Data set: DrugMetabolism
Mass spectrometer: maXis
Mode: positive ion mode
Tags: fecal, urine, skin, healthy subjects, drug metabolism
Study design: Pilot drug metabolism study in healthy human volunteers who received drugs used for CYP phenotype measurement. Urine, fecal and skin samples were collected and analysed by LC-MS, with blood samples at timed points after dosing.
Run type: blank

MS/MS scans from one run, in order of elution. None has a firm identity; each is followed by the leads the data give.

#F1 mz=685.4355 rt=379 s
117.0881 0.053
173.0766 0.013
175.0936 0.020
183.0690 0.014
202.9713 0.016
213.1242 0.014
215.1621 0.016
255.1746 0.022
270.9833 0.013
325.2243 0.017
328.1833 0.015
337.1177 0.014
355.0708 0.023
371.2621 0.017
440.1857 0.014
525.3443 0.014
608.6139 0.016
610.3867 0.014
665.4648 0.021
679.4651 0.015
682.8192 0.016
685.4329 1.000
Ion formula C42H63NaO4P+; adduct and structure open. This ion alone may not settle the call.

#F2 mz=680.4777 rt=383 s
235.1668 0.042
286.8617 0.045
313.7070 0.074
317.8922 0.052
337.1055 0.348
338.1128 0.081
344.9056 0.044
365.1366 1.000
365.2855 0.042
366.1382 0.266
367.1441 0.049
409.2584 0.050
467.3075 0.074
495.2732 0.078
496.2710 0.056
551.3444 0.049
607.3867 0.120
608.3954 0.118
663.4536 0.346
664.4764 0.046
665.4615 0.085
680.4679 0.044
Best ion formula, uncertain: C42H67NO4P+. This scan alone may not settle the call. Much of the strong signal is not assigned to this ion.

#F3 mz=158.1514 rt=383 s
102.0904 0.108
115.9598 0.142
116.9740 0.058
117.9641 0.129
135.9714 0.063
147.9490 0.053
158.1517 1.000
Likely inorganic or metal-containing ion. This scan alone may not settle the call.

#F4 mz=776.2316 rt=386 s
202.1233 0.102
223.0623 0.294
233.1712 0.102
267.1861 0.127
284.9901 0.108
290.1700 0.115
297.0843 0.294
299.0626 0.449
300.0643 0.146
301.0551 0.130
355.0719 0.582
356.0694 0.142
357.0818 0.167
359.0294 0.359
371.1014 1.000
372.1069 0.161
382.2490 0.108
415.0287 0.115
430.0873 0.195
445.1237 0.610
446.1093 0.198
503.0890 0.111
Likely siloxane background ion. This scan alone may not settle the call.

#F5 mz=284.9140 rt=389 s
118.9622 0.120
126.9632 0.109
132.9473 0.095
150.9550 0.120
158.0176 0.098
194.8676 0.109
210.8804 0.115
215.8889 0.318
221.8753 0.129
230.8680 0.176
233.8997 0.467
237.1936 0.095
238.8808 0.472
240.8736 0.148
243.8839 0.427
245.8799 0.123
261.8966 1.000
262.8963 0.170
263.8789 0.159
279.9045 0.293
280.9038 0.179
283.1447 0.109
Likely inorganic or metal-containing ion. This scan alone may not settle the call.

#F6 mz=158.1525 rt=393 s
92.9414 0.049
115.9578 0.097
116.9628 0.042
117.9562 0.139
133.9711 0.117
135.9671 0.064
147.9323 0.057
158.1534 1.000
Likely inorganic or metal-containing ion. This scan alone may not settle the call.

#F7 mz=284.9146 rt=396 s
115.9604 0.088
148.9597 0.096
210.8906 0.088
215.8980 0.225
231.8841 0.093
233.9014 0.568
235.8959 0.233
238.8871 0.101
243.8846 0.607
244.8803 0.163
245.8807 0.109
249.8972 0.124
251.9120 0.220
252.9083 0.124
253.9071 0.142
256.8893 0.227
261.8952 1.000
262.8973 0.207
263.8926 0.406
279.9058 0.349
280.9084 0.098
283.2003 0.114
Likely inorganic or metal-containing ion. This scan alone may not settle the call.

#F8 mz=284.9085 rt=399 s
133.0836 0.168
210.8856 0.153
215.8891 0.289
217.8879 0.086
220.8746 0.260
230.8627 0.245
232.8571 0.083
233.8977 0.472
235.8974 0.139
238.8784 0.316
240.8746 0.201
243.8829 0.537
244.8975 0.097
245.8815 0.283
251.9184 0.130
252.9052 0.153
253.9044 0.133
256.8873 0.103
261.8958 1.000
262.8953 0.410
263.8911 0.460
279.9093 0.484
Likely inorganic or metal-containing ion. This scan alone may not settle the call.
